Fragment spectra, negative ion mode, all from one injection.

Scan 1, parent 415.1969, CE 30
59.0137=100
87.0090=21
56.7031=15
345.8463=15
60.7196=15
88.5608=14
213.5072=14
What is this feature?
Composition C20H31O9-; not identified further. The spectrum may be mixed. It comes off at 1.0 min.
Peak formulas, by exact mass: 87.0090 C3H3O3- | 59.0137 C2H3O2-

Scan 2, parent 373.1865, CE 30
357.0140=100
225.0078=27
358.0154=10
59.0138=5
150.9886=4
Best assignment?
Best ion formula, uncertain: C18H29O8-. Another ion of the same compound would help confirm this. Much of the strong signal is not assigned to this ion. The spectrum may be mixed. It comes off at 1.0 min.

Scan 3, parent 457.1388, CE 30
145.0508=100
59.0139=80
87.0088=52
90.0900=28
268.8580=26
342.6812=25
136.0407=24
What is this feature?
Formula: undetermined. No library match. The spectrum may be mixed. It comes off at 1.0 min.

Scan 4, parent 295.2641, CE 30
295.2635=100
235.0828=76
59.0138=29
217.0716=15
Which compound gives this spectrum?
Best ion formula, uncertain: C19H35O2-. A better scan would help confirm this. The spectrum may be mixed. It comes off at 1.0 min.

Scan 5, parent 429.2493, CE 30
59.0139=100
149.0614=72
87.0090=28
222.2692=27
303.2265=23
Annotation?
Best ion formula, uncertain: C22H37O8-. A better scan would help confirm this. The spectrum may be mixed. It comes off at 1.0 min.
Peak formulas, by exact mass: 149.0614 C9H9O2- | 87.0090 C3H3O3- | 59.0139 C2H3O2-

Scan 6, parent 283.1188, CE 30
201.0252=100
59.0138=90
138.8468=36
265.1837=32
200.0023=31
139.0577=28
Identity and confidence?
Best ion formula, uncertain: C14H19O6-. Another ion of the same compound would help confirm this. The spectrum may be mixed. It comes off at 1.0 min.

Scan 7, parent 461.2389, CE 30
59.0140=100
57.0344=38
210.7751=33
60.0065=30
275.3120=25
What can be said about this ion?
Best ion formula, uncertain: C22H37O10-. A better scan would help confirm this. The spectrum may be mixed. It comes off at 1.0 min.
Peak formulas, by exact mass: 59.0140 C2H3O2- | 57.0344 C3H5O-

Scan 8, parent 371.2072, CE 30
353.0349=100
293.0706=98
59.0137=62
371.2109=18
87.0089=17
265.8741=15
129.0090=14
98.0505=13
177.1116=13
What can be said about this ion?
Best ion formula, uncertain: C19H31O7-. A better scan would help confirm this. Much of the strong signal is not assigned to this ion. The spectrum may be mixed. It comes off at 1.0 min.

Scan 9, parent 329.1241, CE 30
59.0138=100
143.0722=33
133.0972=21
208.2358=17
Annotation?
Best ion formula, uncertain: C15H21O8-. The spectrum may be mixed. It comes off at 1.0 min.
Peak formulas, by exact mass: 143.0722 C7H11O3- | 59.0138 C2H3O2-

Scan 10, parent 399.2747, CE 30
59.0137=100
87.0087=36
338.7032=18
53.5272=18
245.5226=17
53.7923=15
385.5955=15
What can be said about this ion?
Composition C22H39O6-; not identified further. The spectrum may be mixed. It comes off at 1.0 min.
Peak formulas, by exact mass: 87.0087 C3H3O3- | 59.0137 C2H3O2-

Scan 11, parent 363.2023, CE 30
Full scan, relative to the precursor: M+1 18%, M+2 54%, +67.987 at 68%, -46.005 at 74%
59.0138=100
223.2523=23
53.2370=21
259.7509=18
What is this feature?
Best ion formula, uncertain: C17H31O8-. It comes off at 1.0 min.
Peak formulas, by exact mass: 59.0138 C2H3O2-

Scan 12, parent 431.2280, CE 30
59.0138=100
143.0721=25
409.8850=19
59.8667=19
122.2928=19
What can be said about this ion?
Best ion formula, uncertain: C21H35O9-. The spectrum may be mixed. It comes off at 1.0 min.
Peak formulas, by exact mass: 143.0721 C7H11O3- | 59.0138 C2H3O2-

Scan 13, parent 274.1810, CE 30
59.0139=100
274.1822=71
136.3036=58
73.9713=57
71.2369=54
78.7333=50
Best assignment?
Best ion formula, uncertain: C17H24NO2-. A better scan would help confirm this. Much of the strong signal is not assigned to this ion. It comes off at 1.0 min.

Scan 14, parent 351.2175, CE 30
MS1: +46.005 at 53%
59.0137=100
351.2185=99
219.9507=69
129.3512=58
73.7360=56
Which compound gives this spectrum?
Composition C20H31O5-; not identified further. A better scan would help confirm this. It comes off at 1.0 min.

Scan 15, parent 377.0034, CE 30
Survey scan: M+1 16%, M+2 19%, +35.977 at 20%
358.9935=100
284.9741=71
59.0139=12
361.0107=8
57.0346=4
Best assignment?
Neutral losses: H2O to 358.9935. Formula: undetermined. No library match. It comes off at 1.0 min.

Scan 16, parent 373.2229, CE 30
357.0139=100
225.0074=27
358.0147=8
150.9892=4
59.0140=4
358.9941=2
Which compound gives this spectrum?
Best ion formula, uncertain: C19H33O7-. Another ion of the same compound would help confirm this. Much of the strong signal is not assigned to this ion. The spectrum may be mixed. It comes off at 1.0 min.

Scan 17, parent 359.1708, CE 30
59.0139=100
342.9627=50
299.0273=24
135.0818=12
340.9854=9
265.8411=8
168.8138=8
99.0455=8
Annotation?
Composition C17H27O8-; not identified further. A better scan would help confirm this. The spectrum may be mixed. It comes off at 1.0 min.
Peak formulas, by exact mass: 135.0818 C9H11O- | 99.0455 C5H7O2- | 59.0139 C2H3O2-

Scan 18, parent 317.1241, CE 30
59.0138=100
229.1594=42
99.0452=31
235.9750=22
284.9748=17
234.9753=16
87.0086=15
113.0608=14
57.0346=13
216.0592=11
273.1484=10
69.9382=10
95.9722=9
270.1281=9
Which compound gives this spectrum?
Best ion formula, uncertain: C14H21O8-. A better scan would help confirm this. The spectrum may be mixed. It comes off at 1.0 min.
Peak formulas, by exact mass: 113.0608 C6H9O2- | 99.0452 C5H7O2- | 87.0086 C3H3O3- | 59.0138 C2H3O2- | 57.0346 C3H5O-

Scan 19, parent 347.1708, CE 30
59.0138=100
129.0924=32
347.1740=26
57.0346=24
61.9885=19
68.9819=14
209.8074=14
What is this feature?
Best ion formula, uncertain: C16H27O8-. A better scan would help confirm this. The spectrum may be mixed. It comes off at 1.0 min.
Peak formulas, by exact mass: 347.1740 C16H27O8- (precursor) | 129.0924 C7H13O2- | 59.0138 C2H3O2- | 57.0346 C3H5O-

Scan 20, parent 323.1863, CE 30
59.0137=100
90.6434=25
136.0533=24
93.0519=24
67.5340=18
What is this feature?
Best ion formula, uncertain: C18H27O5-. The spectrum may be mixed. It comes off at 1.0 min.
Peak formulas, by exact mass: 136.0533 C8H8O2-• | 59.0137 C2H3O2-

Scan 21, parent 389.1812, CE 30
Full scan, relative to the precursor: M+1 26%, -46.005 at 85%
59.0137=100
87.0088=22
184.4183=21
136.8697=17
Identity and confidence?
Composition C18H29O9-; not identified further. It comes off at 1.0 min.
Peak formulas, by exact mass: 87.0088 C3H3O3- | 59.0137 C2H3O2-

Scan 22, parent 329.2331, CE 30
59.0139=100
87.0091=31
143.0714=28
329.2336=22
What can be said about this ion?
Best ion formula, uncertain: C18H33O5-. The spectrum may be mixed. It comes off at 1.0 min.
Peak formulas, by exact mass: 329.2336 C18H33O5- (precursor) | 143.0714 C7H11O3- | 87.0091 C3H3O3- | 59.0139 C2H3O2-

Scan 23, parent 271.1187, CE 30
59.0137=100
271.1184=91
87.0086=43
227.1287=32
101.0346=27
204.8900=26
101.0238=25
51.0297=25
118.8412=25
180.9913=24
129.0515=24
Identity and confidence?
Composition C13H19O6-; not identified further. A better scan would help confirm this. The spectrum may be mixed. It comes off at 1.0 min.
Peak formulas, by exact mass: 271.1184 C13H19O6- (precursor) | 227.1287 C12H19O4- (CO2 lost) | 101.0238 C4H5O3- | 87.0086 C3H3O3- | 59.0137 C2H3O2-

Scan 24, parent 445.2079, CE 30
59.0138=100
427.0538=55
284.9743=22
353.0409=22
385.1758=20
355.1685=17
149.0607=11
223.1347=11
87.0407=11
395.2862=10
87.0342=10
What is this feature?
Best ion formula, uncertain: C21H33O10-. Another ion of the same compound would help confirm this. Much of the strong signal is not assigned to this ion. The spectrum may be mixed. It comes off at 1.0 min.

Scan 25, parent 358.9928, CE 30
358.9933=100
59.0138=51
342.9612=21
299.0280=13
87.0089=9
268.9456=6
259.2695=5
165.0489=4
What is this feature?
Formula candidates: C13H12ClN2O4S2- (score 0.56, explains 77%). The first would be C13H13ClN2O4S2 as [M-H]-. Under C13H12ClN2O4S2-: fragment formulas: 342.9612 C12H8ClN2O4S2-, 268.9456 C6H6ClN2O4S2-, 165.0489 C8H9N2S-, 87.0089 C3H3O3-, 59.0138 C2H3O2-. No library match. It comes off at 1.0 min.

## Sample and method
Instrument: Thermo Orbitrap ID-X Tribrid
Study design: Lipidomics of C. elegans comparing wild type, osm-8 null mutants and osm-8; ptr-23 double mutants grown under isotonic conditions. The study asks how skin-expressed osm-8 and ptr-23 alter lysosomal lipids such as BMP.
Method: negative mode lipidomics, C18
Run type: pooled QC
This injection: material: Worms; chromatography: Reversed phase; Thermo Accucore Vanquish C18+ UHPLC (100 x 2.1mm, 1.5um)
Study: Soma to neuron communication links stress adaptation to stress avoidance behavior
